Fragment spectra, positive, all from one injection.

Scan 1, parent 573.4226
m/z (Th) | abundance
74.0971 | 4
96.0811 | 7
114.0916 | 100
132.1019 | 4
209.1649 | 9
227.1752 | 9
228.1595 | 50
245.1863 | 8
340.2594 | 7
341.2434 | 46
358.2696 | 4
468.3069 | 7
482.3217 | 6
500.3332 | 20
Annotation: Ion C29H57N4O7+, likely [M+NH4]+ of C29H53N3O7; structure open. A better scan would help confirm this. Elutes at 5.0 min.
Ranked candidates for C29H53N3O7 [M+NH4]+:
  0.11 COC(=O)CCCCCNC(=O)CCCCCNC(=O)CCCCCNC(=O)CCCCC(=O)OC(C)(C)C (in silico)
  0.89 none of these
Peak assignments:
  96.0811 C6H10N+
  114.0916 C6H12NO+
  132.1019 C6H14NO2+
  209.1649 C12H21N2O+
  227.1752 C12H23N2O2+
  228.1595 C12H22NO3+
  245.1863 C12H25N2O3+
  500.3332 C25H46N3O7+

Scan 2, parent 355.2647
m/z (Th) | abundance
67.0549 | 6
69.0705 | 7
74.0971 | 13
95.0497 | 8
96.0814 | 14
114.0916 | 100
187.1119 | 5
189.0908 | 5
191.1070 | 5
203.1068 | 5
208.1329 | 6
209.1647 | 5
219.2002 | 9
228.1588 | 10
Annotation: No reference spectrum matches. Formula: undetermined. Fragments with one fitting formula: 114.0916 C6H12NO+, 96.0814 C6H10N+, 95.0497 C6H7O+, 74.0971 C4H12N+, 69.0705 C5H9+. Elutes at 5.1 min.

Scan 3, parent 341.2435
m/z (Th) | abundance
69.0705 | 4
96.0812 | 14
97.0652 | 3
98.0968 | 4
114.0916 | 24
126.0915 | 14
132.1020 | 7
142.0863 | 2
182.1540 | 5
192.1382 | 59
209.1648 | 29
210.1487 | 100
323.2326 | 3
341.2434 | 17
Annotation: Ion C18H33N2O4+, likely [M+H]+ of C18H32N2O4; structure open. Elutes at 5.1 min.
Peak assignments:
  69.0705 C5H9+
  96.0812 C6H10N+
  98.0968 C6H12N+
  114.0916 C6H12NO+
  126.0915 C7H12NO+
  132.1020 C6H14NO2+
  182.1540 C11H20NO+
  192.1382 C12H18NO+
  209.1648 C12H21N2O+
  210.1487 C12H20NO2+
  341.2434 C18H33N2O4+ precursor

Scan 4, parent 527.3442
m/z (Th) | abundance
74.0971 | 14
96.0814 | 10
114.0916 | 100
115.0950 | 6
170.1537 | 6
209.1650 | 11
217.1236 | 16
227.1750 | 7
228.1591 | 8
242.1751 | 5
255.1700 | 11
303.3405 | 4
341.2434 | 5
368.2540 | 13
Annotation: Tentative composition C26H47N4O7+. This ion alone may not settle the call. Elutes at 5.1 min.
Peak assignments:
  74.0971 C4H12N+
  96.0814 C6H10N+
  114.0916 C6H12NO+
  170.1537 C10H20NO+
  209.1650 C12H21N2O+
  217.1236 C14H17O2+
  242.1751 C13H24NO3+

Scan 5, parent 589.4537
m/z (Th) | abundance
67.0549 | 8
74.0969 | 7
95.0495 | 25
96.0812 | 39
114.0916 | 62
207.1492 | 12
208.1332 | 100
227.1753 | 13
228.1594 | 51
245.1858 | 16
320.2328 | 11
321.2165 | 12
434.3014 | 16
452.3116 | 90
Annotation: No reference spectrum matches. Formula: undetermined. Fragments with one fitting formula: 114.0916 C6H12NO+, 96.0812 C6H10N+, 95.0495 C6H7O+, 74.0969 C4H12N+, 67.0549 C5H7+. Elutes at 5.1 min.

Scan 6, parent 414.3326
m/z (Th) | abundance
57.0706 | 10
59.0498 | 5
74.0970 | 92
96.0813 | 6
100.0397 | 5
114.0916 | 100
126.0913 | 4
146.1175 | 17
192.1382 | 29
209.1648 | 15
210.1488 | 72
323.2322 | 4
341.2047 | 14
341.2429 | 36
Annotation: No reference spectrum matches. Formula: undetermined. Fragments with one fitting formula: 114.0916 C6H12NO+, 100.0397 C4H6NO2+, 96.0813 C6H10N+, 74.0970 C4H12N+. Elutes at 5.1 min.

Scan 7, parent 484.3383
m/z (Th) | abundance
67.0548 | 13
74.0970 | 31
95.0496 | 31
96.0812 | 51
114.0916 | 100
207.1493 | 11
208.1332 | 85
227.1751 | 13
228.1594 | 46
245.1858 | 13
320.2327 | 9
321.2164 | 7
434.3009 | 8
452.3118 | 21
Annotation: Ion C25H46N3O6+, likely [M+H]+ of C25H45N3O6; structure open. Elutes at 5.1 min.
Peak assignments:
  67.0548 C5H7+
  74.0970 C4H12N+
  95.0496 C6H7O+
  96.0812 C6H10N+
  114.0916 C6H12NO+
  207.1493 C12H19N2O+
  208.1332 C12H18NO2+
  227.1751 C12H23N2O2+
  228.1594 C12H22NO3+
  245.1858 C12H25N2O3+

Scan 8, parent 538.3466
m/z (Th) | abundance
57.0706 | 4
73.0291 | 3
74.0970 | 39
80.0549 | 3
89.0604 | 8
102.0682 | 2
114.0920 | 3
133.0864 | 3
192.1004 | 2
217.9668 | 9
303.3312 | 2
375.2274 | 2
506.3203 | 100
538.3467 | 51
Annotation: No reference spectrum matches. Formula: undetermined. Fragments with one fitting formula: 89.0604 C4H9O2+, 74.0970 C4H12N+. Elutes at 5.1 min.

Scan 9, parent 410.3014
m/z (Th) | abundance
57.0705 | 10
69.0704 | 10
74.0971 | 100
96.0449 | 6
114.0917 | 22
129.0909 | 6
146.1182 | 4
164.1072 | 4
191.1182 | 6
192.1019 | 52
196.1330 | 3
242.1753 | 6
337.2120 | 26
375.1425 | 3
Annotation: Tentative composition C22H40N3O4+. Elutes at 5.1 min.
Peak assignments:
  57.0705 C4H9+
  69.0704 C5H9+
  74.0971 C4H12N+
  96.0449 C5H6NO+
  114.0917 C6H12NO+
  129.0909 C7H13O2+
  164.1072 C10H14NO+
  191.1182 C11H15N2O+
  192.1019 C11H14NO2+
  242.1753 C13H24NO3+

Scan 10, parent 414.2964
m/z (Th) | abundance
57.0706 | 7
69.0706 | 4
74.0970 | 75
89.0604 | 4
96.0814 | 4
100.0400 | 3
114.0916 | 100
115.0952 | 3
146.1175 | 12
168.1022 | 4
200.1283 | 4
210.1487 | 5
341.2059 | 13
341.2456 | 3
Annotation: Ion C21H40N3O5+, likely [M+H]+ of C21H39N3O5; structure open. Elutes at 5.1 min.
Peak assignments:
  57.0706 C4H9+
  69.0706 C5H9+
  74.0970 C4H12N+
  114.0916 C6H12NO+
  146.1175 C7H16NO2+
  210.1487 C12H20NO2+

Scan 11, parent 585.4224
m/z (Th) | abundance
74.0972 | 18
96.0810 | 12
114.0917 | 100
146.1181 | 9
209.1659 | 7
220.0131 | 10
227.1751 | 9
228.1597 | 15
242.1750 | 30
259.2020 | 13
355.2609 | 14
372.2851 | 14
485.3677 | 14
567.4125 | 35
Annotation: Tentatively COC(=O)CCCCCNC(=O)CCCCCNC(=O)CCCCCNC(=O)CCCCCNC(=O)OC(C)(C)C or a related isomer (C30H56N4O7, [M+H]+). Elutes at 5.1 min.
Ranked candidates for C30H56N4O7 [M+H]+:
  0.27 COC(=O)CCCCCNC(=O)CCCCCNC(=O)CCCCCNC(=O)CCCCCNC(=O)OC(C)(C)C
  0.73 none of these
Peak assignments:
  74.0972 C4H12N+
  96.0810 C6H10N+
  114.0917 C6H12NO+
  146.1181 C7H16NO2+
  209.1659 C12H21N2O+
  227.1751 C12H23N2O2+
  228.1597 C12H22NO3+
  242.1750 C13H24NO3+
  259.2020 C13H27N2O3+
  355.2609 C19H35N2O4+
  567.4125 C30H55N4O6+

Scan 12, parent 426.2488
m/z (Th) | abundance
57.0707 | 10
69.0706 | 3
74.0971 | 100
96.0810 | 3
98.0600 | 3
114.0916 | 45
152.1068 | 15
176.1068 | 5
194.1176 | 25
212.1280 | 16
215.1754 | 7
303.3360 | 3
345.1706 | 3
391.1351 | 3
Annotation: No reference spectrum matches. Formula: undetermined. Fragments with one fitting formula: 114.0916 C6H12NO+, 74.0971 C4H12N+. Elutes at 5.1 min.

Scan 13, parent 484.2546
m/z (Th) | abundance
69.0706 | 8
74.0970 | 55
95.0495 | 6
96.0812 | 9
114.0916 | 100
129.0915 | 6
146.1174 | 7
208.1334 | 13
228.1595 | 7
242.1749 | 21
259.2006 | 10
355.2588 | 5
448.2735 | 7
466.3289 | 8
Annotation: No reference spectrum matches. Formula: undetermined. Fragments with one fitting formula: 129.0915 C7H13O2+, 114.0916 C6H12NO+, 96.0812 C6H10N+, 95.0495 C6H7O+, 74.0970 C4H12N+, 69.0706 C5H9+. Elutes at 5.1 min.

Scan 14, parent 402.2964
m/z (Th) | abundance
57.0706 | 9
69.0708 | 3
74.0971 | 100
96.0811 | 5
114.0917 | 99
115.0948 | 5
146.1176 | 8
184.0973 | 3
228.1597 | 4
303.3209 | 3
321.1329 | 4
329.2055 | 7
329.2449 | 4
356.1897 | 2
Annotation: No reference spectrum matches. Formula candidates: C20H40N3O5+, score 0.20. Fragments with one fitting formula: 146.1176 C7H16NO2+, 114.0917 C6H12NO+, 74.0971 C4H12N+. Elutes at 5.1 min.

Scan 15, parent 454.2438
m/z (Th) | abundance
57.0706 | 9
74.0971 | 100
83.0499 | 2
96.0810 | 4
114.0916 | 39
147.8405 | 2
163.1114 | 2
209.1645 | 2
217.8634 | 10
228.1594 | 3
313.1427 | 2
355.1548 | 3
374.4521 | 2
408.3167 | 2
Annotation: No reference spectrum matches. Formula candidates: C23H36NO8+, score 0.62. Fragments with one fitting formula: 114.0916 C6H12NO+, 74.0971 C4H12N+. Elutes at 5.1 min.

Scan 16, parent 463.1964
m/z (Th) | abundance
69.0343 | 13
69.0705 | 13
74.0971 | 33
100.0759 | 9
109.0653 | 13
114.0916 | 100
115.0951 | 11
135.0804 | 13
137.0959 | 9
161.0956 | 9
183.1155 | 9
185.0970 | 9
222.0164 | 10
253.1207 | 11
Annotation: Tentative composition C24H31O9+. A better scan would help confirm this. Much of the strong signal is not assigned to this ion. Elutes at 5.1 min.

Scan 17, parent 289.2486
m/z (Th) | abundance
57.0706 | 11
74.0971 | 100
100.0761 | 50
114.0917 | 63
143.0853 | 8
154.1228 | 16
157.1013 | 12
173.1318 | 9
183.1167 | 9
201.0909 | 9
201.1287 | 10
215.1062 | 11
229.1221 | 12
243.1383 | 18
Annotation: Tentative composition C15H33N2O3+. Elutes at 5.1 min.
Peak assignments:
  57.0706 C4H9+
  74.0971 C4H12N+
  100.0761 C5H10NO+
  114.0917 C6H12NO+
  143.0853 C11H11+
  154.1228 C9H16NO+
  157.1013 C12H13+

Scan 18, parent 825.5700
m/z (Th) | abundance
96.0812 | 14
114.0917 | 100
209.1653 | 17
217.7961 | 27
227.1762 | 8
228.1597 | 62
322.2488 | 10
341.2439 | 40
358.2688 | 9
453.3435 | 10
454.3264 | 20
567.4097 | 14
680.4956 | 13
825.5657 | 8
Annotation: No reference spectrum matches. Formula: undetermined. Fragments with one fitting formula: 114.0917 C6H12NO+, 96.0812 C6H10N+. Elutes at 5.1 min.

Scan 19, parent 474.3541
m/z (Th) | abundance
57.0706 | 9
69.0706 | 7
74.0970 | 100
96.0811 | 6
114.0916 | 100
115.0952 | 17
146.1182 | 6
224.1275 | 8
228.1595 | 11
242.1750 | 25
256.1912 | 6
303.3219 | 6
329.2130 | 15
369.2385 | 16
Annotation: Tentative composition C24H48N3O6+. Elutes at 5.2 min.
Peak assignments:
  57.0706 C4H9+
  69.0706 C5H9+
  74.0970 C4H12N+
  96.0811 C6H10N+
  114.0916 C6H12NO+
  146.1182 C7H16NO2+
  228.1595 C12H22NO3+
  242.1750 C13H24NO3+
  256.1912 C14H26NO3+

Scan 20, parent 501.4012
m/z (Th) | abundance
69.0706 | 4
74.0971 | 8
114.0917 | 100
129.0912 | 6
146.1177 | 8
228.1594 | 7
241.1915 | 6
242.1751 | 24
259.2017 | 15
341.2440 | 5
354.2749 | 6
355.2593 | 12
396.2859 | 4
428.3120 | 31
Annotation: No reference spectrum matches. Formula candidates: C26H53N4O5+, score 0.40. Fragments with one fitting formula: 146.1177 C7H16NO2+, 129.0912 C7H13O2+, 114.0917 C6H12NO+, 74.0971 C4H12N+. Elutes at 5.2 min.

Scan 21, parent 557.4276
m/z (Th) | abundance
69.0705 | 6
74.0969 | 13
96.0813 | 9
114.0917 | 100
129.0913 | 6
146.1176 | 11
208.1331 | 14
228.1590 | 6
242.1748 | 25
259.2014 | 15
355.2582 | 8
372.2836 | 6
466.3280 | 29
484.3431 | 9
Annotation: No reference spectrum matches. Formula: undetermined. Fragments with one fitting formula: 146.1176 C7H16NO2+, 129.0913 C7H13O2+, 114.0917 C6H12NO+, 96.0813 C6H10N+, 74.0969 C4H12N+, 69.0705 C5H9+. Elutes at 5.2 min.

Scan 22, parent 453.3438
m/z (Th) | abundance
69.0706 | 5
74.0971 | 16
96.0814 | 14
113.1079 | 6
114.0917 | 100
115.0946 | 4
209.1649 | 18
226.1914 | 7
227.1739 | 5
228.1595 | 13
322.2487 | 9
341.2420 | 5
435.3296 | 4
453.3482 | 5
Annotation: Tentatively O=C1CCCCCNC(=O)CCCCCNC(=O)CCCCCNC(=O)CCCCCN1 or a related isomer (C24H44N4O4, [M+H]+). Elutes at 5.2 min.
Ranked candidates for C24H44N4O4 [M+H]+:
  0.11 O=C1CCCCCNC(=O)CCCCCNC(=O)CCCCCNC(=O)CCCCCN1
  0.89 none of these
Peak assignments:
  69.0706 C5H9+
  74.0971 C4H12N+
  96.0814 C6H10N+
  113.1079 C6H13N2+
  114.0917 C6H12NO+
  209.1649 C12H21N2O+
  226.1914 C12H24N3O+
  228.1595 C12H22NO3+
  453.3482 C24H45N4O4+ precursor

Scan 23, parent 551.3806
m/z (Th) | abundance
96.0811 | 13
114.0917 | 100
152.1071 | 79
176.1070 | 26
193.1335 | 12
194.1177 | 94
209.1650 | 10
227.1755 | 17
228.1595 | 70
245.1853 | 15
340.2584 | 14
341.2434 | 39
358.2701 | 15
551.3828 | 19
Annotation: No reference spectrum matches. Formula: undetermined. Fragments with one fitting formula: 152.1071 C9H14NO+, 114.0917 C6H12NO+, 96.0811 C6H10N+. Elutes at 5.2 min.

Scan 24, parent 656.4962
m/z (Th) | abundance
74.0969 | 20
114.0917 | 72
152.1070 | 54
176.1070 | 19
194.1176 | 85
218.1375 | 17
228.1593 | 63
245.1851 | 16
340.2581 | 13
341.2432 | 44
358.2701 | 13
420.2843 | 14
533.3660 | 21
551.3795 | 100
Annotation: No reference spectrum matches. Formula: undetermined. Fragments with one fitting formula: 152.1070 C9H14NO+, 114.0917 C6H12NO+, 74.0969 C4H12N+. Elutes at 5.2 min.

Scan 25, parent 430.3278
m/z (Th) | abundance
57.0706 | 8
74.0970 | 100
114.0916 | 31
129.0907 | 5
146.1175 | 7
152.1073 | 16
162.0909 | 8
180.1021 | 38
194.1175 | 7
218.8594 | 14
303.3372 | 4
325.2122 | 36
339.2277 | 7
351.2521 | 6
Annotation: Tentative composition C22H44N3O5+. This ion alone may not settle the call. Elutes at 5.2 min.
Peak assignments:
  57.0706 C4H9+
  74.0970 C4H12N+
  114.0916 C6H12NO+
  129.0907 C7H13O2+
  146.1175 C7H16NO2+
  152.1073 C9H14NO+
  162.0909 C10H12NO+
  180.1021 C10H14NO2+
  194.1175 C11H16NO2+

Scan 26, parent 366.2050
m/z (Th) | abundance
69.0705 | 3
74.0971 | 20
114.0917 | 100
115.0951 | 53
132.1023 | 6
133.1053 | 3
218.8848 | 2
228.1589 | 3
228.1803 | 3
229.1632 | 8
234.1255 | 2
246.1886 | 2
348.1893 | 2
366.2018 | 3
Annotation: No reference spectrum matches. Formula: undetermined. Fragments with one fitting formula: 132.1023 C6H14NO2+, 114.0917 C6H12NO+, 74.0971 C4H12N+. Elutes at 5.2 min.

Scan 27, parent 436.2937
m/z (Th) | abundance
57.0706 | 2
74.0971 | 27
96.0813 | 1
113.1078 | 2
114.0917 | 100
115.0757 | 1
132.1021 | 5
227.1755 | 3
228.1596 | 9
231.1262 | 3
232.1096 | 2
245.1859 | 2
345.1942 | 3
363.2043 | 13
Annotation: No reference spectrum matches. Formula: undetermined. Fragments with one fitting formula: 114.0917 C6H12NO+, 74.0971 C4H12N+. Elutes at 5.2 min.

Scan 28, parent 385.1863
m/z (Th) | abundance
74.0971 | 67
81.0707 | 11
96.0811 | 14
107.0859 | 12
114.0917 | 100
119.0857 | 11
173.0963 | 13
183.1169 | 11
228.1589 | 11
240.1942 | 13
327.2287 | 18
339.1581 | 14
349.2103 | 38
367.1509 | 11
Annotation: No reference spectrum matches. Formula: undetermined. Mass differences fit HCl to 349.2103. Fragments with one fitting formula: 173.0963 C12H13O+, 119.0857 C9H11+, 114.0917 C6H12NO+, 107.0859 C8H11+, 96.0811 C6H10N+, 74.0971 C4H12N+. Elutes at 5.2 min.

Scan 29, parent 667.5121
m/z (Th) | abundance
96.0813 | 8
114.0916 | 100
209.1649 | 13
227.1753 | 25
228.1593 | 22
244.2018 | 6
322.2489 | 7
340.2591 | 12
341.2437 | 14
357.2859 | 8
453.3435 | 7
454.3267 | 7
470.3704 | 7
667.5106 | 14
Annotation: Tentative composition C35H67N6O6+. Elutes at 5.2 min.
Ranked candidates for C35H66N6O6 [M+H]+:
  0.12 CCCCC(=O)NCCCCCC(=O)NCCCCCC(=O)NCCCCCC(=O)NCCCCCC(=O)NCCCCCC(N)=O (in silico)
  0.88 none of these
Peak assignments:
  96.0813 C6H10N+
  114.0916 C6H12NO+
  209.1649 C12H21N2O+
  227.1753 C12H23N2O2+
  228.1593 C12H22NO3+
  244.2018 C12H26N3O2+
  340.2591 C16H32N6O2+•
  341.2437 C18H33N2O4+
  470.3704 C24H48N5O4+
  667.5106 C35H67N6O6+ precursor

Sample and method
Source given for the study: environmental samples
Instrument: Q Exactive
Sample: material: seawater dissolved organic matter (PPL extract); setting: CTD cast seawater; method: LC-MS/MS positive mode, Q Exactive
Study: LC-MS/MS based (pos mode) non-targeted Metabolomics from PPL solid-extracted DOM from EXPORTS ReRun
